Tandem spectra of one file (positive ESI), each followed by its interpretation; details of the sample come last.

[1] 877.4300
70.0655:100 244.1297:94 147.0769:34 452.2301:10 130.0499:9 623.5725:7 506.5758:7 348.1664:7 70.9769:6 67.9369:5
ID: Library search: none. No formula scored well. Low-mass fragments fit 147.0769 C5H11N2O3+, 130.0499 C5H8NO3+, 70.0655 C4H8N+. Commonly read as 70.0655 (proline immonium), though other structures fit. Retention 1.9 min.

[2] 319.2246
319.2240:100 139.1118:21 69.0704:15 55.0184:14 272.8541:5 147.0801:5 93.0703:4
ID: Ion formula probably C18H32NaO3+. Another ion of the same compound would help confirm this. (p = 0.81). Retention 6.8 min.
Peaks: m/z 55.0184 C3H3O+ | m/z 69.0704 C5H9+ | m/z 93.0703 C7H9+ | m/z 139.1118 C9H15O+ | m/z 147.0801 C10H11O+ | m/z 319.2240 C18H32NaO3+ precursor

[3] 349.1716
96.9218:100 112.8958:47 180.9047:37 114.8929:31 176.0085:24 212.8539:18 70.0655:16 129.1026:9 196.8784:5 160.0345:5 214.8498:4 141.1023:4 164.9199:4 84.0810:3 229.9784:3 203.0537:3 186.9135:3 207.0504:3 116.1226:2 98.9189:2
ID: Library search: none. No formula scored well. Low-mass fragments fit 129.1026 C6H13N2O+, 70.0655 C4H8N+. Commonly read as 70.0655 (proline immonium), though other structures fit. Retention 0.2 min.

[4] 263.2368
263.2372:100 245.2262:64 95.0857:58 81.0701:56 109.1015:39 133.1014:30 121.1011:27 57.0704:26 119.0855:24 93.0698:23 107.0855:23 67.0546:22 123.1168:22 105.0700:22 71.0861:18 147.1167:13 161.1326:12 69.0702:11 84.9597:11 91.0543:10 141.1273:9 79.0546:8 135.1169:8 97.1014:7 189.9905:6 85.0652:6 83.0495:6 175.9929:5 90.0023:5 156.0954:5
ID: Composition C18H31O+; not identified further. Likely class: Fatty Acyls. (p = 1.00). Retention 7.2 min.
Peaks: m/z 57.0704 C4H9+ | m/z 67.0546 C5H7+ | m/z 69.0702 C5H9+ | m/z 71.0861 C5H11+ | m/z 79.0546 C6H7+ | m/z 81.0701 C6H9+ | m/z 83.0495 C5H7O+ | m/z 85.0652 C5H9O+ | m/z 91.0543 C7H7+ | m/z 93.0698 C7H9+ | m/z 95.0857 C7H11+ | m/z 97.1014 C7H13+ | m/z 105.0700 C8H9+ | m/z 107.0855 C8H11+ | m/z 109.1015 C8H13+ | m/z 119.0855 C9H11+ | m/z 121.1011 C9H13+ | m/z 123.1168 C9H15+ | m/z 133.1014 C10H13+ | m/z 135.1169 C10H15+ | m/z 141.1273 C9H17O+ | m/z 147.1167 C11H15+ | m/z 161.1326 C12H17+ | m/z 245.2262 C18H29+ | m/z 263.2372 C18H31O+ precursor

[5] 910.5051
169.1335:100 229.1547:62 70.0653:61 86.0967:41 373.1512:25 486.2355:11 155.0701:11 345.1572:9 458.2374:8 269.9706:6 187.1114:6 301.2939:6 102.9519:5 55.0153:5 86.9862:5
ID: Likely formula C45H67N9O11 ([M+H]+, ion C45H68N9O11+). Likely class: Polypeptides. (p = 0.88). Retention 4.3 min.
Peaks: m/z 70.0653 C4H8N+ | m/z 86.0967 C5H12N+ | m/z 155.0701 C8H11O3+ | m/z 169.1335 C9H17N2O+ | m/z 187.1114 C13H15O+ | m/z 229.1547 C11H21N2O3+

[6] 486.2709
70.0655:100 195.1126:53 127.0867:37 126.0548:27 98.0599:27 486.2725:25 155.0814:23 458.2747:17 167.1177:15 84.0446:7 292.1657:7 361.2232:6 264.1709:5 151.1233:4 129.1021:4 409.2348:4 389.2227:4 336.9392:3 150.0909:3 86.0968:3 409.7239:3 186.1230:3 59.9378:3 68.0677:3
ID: Ion formula probably C25H36N5O5+. Another ion of the same compound would help confirm this. (p = 0.71). Retention 2.6 min.
Peaks: m/z 70.0655 C4H8N+ | m/z 84.0446 C4H6NO+ | m/z 98.0599 C5H8NO+ | m/z 126.0548 C6H8NO2+ | m/z 127.0867 C6H11N2O+ | m/z 129.1021 C6H13N2O+ | m/z 151.1233 C9H15N2+ | m/z 155.0814 C7H11N2O2+ | m/z 167.1177 C9H15N2O+ | m/z 195.1126 C10H15N2O2+ | m/z 264.1709 C14H22N3O2+ | m/z 292.1657 C15H22N3O3+ | m/z 361.2232 C19H29N4O3+ | m/z 458.2747 C24H36N5O4+ | m/z 486.2725 C25H36N5O5+ precursor

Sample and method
Organism: Homo sapiens
Instrument: Q Exactive
Material: saliva
Time: 16:00 h
Extract: 80% methanol
Study: SEED - Saliva Dataset
MassIVE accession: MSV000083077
